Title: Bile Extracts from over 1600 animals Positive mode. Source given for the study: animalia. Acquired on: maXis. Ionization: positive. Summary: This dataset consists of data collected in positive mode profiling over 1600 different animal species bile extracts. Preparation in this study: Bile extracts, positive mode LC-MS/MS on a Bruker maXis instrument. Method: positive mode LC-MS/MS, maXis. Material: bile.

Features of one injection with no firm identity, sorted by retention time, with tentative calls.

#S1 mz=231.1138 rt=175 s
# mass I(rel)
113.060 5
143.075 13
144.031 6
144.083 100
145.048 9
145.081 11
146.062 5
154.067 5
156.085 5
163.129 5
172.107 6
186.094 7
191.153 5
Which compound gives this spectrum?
Best ion formula, uncertain: C13H15N2O2+. A better scan would help confirm this. Much of the strong signal is not assigned to this ion.

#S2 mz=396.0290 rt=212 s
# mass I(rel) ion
102.096 3
110.078 3
125.007 2
144.091 3
152.041 3
160.031 3
160.048 4
190.006 7
283.042 4
283.958 5
284.048 100 C14H10N3O2S+
285.045 14
285.116 3
286.057 11
294.117 2
316.075 40 C15H14N3O3S+ (SO3 lost)
317.048 3
317.084 5
What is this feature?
Best ion formula, uncertain: C15H14N3O6S2+.

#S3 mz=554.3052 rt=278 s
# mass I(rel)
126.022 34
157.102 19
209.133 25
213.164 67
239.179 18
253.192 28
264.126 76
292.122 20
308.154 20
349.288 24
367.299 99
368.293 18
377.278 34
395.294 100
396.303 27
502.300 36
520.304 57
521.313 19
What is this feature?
Unknown.
